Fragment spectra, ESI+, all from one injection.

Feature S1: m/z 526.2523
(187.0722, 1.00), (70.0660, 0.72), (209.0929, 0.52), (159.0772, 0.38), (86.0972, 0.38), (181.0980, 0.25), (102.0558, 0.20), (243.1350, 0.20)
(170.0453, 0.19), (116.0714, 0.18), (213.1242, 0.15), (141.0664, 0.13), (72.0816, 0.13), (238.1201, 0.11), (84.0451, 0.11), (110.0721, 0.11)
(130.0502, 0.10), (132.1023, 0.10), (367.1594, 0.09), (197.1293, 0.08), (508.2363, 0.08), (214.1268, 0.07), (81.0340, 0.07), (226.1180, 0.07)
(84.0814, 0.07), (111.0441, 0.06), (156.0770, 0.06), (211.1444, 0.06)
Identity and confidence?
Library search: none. Formula: undetermined. By mass alone: 159.0772 C6H11N2O3+, 156.0770 C6H10N3O2+, 141.0664 C6H9N2O2+, 132.1023 C6H14NO2+, 130.0502 C5H8NO3+, 116.0714 C5H10NO2+, 110.0721 C5H8N3+, 102.0558 C4H8NO2+, 86.0972 C5H12N+, 84.0814 C5H10N+, 84.0451 C4H6NO+, 81.0340 C5H5O+, 72.0816 C4H10N+, 70.0660 C4H8N+. RT = 7.8 min

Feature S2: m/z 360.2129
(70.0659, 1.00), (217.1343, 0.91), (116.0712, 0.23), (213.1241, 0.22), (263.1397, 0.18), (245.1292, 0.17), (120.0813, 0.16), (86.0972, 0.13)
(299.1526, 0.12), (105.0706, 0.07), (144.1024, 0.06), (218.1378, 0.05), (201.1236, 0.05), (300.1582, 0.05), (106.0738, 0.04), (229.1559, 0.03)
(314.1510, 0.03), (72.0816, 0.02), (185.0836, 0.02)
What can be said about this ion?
Ion C16H30N3O6+, likely [M+H]+ of C16H29N3O6; structure open. RT = 7.8 min.
Fragment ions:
- 70.0659 C4H8N+
- 86.0972 C5H12N+
- 105.0706 C8H9+
- 116.0712 C5H10NO2+
- 120.0813 C8H10N+
- 144.1024 C7H14NO2+
- 201.1236 C9H17N2O3+
- 213.1241 C10H17N2O3+
- 217.1343 C13H17N2O+
- 245.1292 C14H17N2O2+
- 263.1397 C14H19N2O3+ (C2H11NO3 lost)

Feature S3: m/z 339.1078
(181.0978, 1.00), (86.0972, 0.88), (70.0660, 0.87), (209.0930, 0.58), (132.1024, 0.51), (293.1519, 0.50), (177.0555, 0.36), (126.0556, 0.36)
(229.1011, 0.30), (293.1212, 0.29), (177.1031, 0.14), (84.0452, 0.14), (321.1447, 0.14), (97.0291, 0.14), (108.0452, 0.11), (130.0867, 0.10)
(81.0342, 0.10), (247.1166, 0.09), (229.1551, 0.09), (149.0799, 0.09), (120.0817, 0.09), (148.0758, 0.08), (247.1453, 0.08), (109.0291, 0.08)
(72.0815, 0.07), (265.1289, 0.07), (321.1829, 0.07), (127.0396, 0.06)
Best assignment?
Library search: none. Formula: undetermined. Mass differences fit C6H10O5 to 177.0555. By mass alone: 132.1024 C6H14NO2+, 130.0867 C6H12NO2+, 127.0396 C6H7O3+, 126.0556 C6H8NO2+, 120.0817 C8H10N+, 109.0291 C6H5O2+, 108.0452 C6H6NO+, 97.0291 C5H5O2+, 86.0972 C5H12N+, 84.0452 C4H6NO+, 81.0342 C5H5O+, 72.0815 C4H10N+, 70.0660 C4H8N+. RT = 7.8 min

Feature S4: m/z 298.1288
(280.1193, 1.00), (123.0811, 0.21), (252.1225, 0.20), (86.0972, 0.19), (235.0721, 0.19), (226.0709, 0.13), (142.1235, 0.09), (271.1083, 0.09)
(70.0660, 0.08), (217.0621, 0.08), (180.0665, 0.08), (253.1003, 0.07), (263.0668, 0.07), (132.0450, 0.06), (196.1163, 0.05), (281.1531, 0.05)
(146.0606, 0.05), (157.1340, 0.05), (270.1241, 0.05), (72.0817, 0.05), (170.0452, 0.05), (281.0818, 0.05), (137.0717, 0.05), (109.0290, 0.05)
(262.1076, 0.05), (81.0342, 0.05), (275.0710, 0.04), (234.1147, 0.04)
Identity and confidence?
Tentative composition C14H20NO6+. RT = 7.7 min.
Fragment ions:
- 70.0660 C4H8N+
- 72.0817 C4H10N+
- 81.0342 C5H5O+
- 86.0972 C5H12N+
- 109.0290 C6H5O2+
- 123.0811 C8H11O+
- 132.0450 C8H6NO+
- 142.1235 C8H16NO+
- 146.0606 C9H8NO+
- 170.0452 C7H8NO4+
- 180.0665 C9H10NO3+
- 262.1076 C14H16NO4+ (2 H2O lost)
- 280.1193 C14H18NO5+ (H2O lost)

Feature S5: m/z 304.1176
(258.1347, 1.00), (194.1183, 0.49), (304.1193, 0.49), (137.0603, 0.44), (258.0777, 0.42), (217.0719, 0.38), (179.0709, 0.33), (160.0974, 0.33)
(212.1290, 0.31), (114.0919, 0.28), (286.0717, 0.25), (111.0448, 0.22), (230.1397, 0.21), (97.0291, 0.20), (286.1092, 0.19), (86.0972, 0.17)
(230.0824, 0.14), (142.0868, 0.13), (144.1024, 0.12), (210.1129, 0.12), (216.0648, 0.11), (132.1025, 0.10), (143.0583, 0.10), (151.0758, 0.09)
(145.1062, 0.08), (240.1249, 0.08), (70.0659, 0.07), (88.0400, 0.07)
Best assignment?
Tentative composition C16H18NO5+. RT = 7.7 min

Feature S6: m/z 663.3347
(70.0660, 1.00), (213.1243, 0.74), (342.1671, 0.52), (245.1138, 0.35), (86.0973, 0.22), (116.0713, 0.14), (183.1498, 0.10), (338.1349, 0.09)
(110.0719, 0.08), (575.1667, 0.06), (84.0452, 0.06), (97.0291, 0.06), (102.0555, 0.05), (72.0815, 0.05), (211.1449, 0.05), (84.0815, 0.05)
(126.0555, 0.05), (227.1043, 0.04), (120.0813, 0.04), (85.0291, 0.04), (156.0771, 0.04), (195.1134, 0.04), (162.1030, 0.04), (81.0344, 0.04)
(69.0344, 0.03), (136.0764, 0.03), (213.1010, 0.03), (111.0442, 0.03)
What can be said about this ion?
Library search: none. Formula: undetermined. By mass alone: 116.0713 C5H10NO2+, 110.0719 C5H8N3+, 102.0555 C4H8NO2+, 97.0291 C5H5O2+, 86.0973 C5H12N+, 84.0452 C4H6NO+, 72.0815 C4H10N+, 70.0660 C4H8N+. RT = 7.7 min

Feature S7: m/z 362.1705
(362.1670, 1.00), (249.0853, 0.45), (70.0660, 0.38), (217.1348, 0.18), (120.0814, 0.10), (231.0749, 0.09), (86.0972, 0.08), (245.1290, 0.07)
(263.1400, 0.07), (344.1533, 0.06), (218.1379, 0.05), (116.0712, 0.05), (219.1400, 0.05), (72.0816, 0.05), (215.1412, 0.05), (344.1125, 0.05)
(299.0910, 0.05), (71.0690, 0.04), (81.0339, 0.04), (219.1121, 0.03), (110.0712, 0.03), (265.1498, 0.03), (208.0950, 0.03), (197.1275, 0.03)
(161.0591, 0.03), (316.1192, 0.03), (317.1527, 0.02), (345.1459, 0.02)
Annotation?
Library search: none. Formula: undetermined. By mass alone: 120.0814 C8H10N+, 116.0712 C5H10NO2+, 110.0712 C5H8N3+, 86.0972 C5H12N+, 81.0339 C5H5O+, 72.0816 C4H10N+, 70.0660 C4H8N+. RT = 7.8 min

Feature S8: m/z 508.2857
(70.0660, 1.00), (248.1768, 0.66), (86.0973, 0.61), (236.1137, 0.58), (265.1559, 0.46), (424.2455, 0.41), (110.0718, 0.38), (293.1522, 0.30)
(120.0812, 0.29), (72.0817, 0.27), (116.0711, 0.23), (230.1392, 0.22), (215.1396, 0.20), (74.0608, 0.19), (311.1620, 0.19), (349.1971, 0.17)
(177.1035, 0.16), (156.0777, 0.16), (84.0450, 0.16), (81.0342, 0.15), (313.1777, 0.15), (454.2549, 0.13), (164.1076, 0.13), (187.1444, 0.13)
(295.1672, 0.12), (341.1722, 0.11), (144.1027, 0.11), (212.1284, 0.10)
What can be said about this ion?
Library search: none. Formula: undetermined. By mass alone: 164.1076 C10H14NO+, 156.0777 C6H10N3O2+, 144.1027 C7H14NO2+, 120.0812 C8H10N+, 116.0711 C5H10NO2+, 110.0718 C5H8N3+, 86.0973 C5H12N+, 84.0450 C4H6NO+, 81.0342 C5H5O+, 74.0608 C3H8NO+, 72.0817 C4H10N+, 70.0660 C4H8N+. RT = 7.7 min

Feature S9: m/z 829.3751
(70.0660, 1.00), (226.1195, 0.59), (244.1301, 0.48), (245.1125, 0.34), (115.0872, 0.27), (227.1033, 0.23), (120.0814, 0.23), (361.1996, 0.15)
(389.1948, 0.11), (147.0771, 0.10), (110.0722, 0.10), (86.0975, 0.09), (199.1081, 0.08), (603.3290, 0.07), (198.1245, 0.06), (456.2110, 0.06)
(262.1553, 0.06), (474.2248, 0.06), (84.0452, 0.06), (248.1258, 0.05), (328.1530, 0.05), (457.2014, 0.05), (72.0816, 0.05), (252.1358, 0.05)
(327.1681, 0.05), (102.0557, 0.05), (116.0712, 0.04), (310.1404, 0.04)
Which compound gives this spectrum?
Tentative composition C38H53N8O13+. RT = 7.7 min.
Fragment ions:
- 70.0660 C4H8N+
- 72.0816 C4H10N+
- 84.0452 C4H6NO+
- 86.0975 C5H12N+
- 102.0557 C4H8NO2+
- 110.0722 C5H8N3+
- 115.0872 C5H11N2O+
- 116.0712 C5H10NO2+
- 120.0814 C8H10N+
- 147.0771 C5H11N2O3+
- 198.1245 C9H16N3O2+
- 199.1081 C9H15N2O3+
- 226.1195 C10H16N3O3+
- 227.1033 C10H15N2O4+
- 244.1301 C10H18N3O4+
- 252.1358 C12H18N3O3+
- 262.1553 C14H20N3O2+
- 310.1404 C14H20N3O5+
- 474.2248 C24H32N3O7+

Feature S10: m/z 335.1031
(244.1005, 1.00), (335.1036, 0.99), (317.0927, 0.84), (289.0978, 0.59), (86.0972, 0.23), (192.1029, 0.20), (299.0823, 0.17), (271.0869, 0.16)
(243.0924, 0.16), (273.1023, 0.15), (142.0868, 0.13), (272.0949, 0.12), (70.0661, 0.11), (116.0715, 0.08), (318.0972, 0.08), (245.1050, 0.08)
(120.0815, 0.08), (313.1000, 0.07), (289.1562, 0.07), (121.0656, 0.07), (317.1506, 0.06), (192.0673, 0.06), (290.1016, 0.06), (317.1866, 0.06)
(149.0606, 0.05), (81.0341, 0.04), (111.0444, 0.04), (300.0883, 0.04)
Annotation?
Ion C19H15N2O4+, likely [M+H]+ of C19H14N2O4; structure open. RT = 7.7 min.
Fragment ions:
- 81.0341 C5H5O+
- 121.0656 C8H9O+
- 149.0606 C9H9O2+
- 192.0673 C10H10NO3+
- 243.0924 C17H11N2+ (C2H4O4 lost)
- 244.1005 C17H12N2+•
- 271.0869 C18H11N2O+ (CH2O2 + H2O lost)
- 272.0949 C18H12N2O+•
- 289.0978 C18H13N2O2+ (CH2O2 lost)
- 299.0823 C19H11N2O2+ (2 H2O lost)
- 317.0927 C19H13N2O3+ (H2O lost)
- 335.1036 precursor

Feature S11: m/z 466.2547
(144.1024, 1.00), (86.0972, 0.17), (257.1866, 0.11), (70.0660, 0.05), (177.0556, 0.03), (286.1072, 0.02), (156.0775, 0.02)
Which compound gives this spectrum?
Ion C23H36N3O7+, likely [M+H]+ of C23H35N3O7; structure open. RT = 7.7 min.
Fragment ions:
- 70.0660 C4H8N+
- 86.0972 C5H12N+
- 144.1024 C7H14NO2+
- 257.1866 C13H25N2O3+

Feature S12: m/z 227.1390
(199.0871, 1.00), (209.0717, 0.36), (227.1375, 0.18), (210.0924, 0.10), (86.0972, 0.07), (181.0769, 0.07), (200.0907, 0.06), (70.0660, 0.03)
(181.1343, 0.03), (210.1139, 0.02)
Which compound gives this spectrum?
Tentative composition C11H19N2O3+. Possibly formed in the source. RT = 7.7 min

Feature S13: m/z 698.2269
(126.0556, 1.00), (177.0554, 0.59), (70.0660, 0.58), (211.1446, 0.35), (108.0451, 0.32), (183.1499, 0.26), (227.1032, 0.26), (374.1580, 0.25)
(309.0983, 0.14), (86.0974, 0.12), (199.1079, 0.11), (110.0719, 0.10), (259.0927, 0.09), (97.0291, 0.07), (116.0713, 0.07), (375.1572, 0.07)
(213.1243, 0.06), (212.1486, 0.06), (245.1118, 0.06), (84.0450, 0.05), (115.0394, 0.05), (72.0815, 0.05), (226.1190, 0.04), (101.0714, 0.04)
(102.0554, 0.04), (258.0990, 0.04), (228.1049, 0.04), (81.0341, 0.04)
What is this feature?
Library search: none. Formula: undetermined. By mass alone: 126.0556 C6H8NO2+, 116.0713 C5H10NO2+, 110.0719 C5H8N3+, 108.0451 C6H6NO+, 97.0291 C5H5O2+, 86.0974 C5H12N+, 84.0450 C4H6NO+, 70.0660 C4H8N+. RT = 7.7 min

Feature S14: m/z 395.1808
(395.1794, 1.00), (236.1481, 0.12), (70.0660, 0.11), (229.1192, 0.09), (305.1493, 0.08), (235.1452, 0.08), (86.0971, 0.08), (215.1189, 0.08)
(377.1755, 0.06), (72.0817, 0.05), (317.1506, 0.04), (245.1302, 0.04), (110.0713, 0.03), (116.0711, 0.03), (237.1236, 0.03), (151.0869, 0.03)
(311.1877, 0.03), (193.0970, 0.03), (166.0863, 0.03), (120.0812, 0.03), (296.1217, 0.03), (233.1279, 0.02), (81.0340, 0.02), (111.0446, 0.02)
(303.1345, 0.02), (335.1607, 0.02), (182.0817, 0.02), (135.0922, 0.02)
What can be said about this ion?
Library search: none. Formula: undetermined. Mass differences fit C2H4O2 to 335.1607, C6H12O6 to 215.1189. By mass alone: 135.0922 C8H11N2+, 120.0812 C8H10N+, 116.0711 C5H10NO2+, 111.0446 C6H7O2+, 110.0713 C5H8N3+, 86.0971 C5H12N+, 81.0340 C5H5O+, 72.0817 C4H10N+, 70.0660 C4H8N+. RT = 7.7 min

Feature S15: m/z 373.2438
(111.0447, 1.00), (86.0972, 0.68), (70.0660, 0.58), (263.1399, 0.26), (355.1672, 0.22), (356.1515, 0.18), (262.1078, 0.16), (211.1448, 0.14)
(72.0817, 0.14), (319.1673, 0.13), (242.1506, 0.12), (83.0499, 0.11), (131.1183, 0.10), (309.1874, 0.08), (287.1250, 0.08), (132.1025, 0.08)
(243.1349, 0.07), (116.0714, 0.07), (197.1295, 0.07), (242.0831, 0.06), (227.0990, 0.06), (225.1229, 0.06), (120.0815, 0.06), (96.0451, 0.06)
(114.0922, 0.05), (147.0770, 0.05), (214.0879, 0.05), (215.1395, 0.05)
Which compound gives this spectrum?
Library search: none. Formula candidates: C17H33N4O5+ 0.13. By mass alone: 147.0770 C5H11N2O3+, 132.1025 C6H14NO2+, 131.1183 C6H15N2O+, 120.0815 C8H10N+, 116.0714 C5H10NO2+, 114.0922 C6H12NO+, 111.0447 C6H7O2+, 96.0451 C5H6NO+, 86.0972 C5H12N+, 83.0499 C5H7O+, 72.0817 C4H10N+, 70.0660 C4H8N+. RT = 7.7 min

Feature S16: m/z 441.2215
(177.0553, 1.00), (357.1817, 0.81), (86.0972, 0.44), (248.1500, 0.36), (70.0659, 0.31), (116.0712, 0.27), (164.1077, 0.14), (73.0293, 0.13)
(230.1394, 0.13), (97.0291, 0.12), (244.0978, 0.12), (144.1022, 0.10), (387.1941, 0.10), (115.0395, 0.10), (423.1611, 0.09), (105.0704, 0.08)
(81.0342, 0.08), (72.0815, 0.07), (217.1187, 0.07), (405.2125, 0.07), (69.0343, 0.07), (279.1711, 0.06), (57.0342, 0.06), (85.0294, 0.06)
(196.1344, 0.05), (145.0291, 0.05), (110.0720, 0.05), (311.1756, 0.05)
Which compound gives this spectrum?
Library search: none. Formula: undetermined. By mass alone: 164.1077 C10H14NO+, 116.0712 C5H10NO2+, 115.0395 C5H7O3+, 110.0720 C5H8N3+, 105.0704 C8H9+, 97.0291 C5H5O2+, 86.0972 C5H12N+, 85.0294 C4H5O2+, 81.0342 C5H5O+, 73.0293 C3H5O2+, 72.0815 C4H10N+, 70.0659 C4H8N+, 69.0343 C4H5O+, 57.0342 C3H5O+. RT = 7.7 min

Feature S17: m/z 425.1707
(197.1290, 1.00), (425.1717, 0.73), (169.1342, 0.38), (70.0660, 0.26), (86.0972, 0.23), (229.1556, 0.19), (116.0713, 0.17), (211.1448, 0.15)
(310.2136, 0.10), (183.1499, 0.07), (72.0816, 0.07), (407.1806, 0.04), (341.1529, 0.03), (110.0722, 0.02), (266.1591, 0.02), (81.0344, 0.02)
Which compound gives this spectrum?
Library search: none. Formula: undetermined. By mass alone: 169.1342 C9H17N2O+, 116.0713 C5H10NO2+, 86.0972 C5H12N+, 72.0816 C4H10N+, 70.0660 C4H8N+. RT = 7.7 min

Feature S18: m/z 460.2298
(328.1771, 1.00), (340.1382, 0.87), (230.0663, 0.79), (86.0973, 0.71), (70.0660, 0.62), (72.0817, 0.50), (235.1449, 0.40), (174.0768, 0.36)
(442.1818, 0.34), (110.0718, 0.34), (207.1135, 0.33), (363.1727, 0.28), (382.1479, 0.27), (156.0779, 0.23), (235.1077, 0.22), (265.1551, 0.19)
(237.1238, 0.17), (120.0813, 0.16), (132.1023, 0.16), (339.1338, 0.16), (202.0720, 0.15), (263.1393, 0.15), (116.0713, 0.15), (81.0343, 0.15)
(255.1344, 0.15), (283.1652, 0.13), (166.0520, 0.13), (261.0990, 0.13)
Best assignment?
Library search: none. Formula: undetermined. By mass alone: 132.1023 C6H14NO2+, 120.0813 C8H10N+, 116.0713 C5H10NO2+, 110.0718 C5H8N3+, 86.0973 C5H12N+, 81.0343 C5H5O+, 72.0817 C4H10N+, 70.0660 C4H8N+. RT = 7.7 min

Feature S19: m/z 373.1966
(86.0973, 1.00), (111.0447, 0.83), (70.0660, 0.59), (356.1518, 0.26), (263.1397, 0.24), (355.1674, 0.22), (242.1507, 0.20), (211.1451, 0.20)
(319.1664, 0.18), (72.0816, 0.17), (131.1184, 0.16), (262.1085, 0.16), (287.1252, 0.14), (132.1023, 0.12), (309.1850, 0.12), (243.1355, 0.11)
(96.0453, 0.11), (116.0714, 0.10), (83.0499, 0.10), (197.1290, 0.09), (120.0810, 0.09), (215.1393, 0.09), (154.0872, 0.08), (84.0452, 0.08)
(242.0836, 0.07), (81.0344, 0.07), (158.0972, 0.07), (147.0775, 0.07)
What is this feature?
Tentative composition C17H29N2O7+. RT = 7.7 min.
Fragment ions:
- 70.0660 C4H8N+
- 72.0816 C4H10N+
- 81.0344 C5H5O+
- 83.0499 C5H7O+
- 84.0452 C4H6NO+
- 86.0973 C5H12N+
- 96.0453 C5H6NO+
- 111.0447 C6H7O2+
- 116.0714 C5H10NO2+
- 120.0810 C8H10N+
- 131.1184 C6H15N2O+
- 132.1023 C6H14NO2+
- 147.0775 C5H11N2O3+
- 154.0872 C8H12NO2+
- 158.0972 C11H12N+
- 197.1290 C10H17N2O2+
- 211.1451 C11H19N2O2+
- 215.1393 C10H19N2O3+
- 243.1355 C11H19N2O4+
- 262.1085 C14H16NO4+
- 263.1397 C14H19N2O3+
- 287.1252 C12H19N2O6+ (C5H10O lost)
- 319.1664 C17H23N2O4+ (3 H2O lost)

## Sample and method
Source given for the study: cereal vinegar sediment (food)
MS platform: Q Exactive HF-X
This injection: extract: 80% methanol; material: cereal vinegar sediment; method: positive mode, HSS T3, Q Exactive HF-X
Data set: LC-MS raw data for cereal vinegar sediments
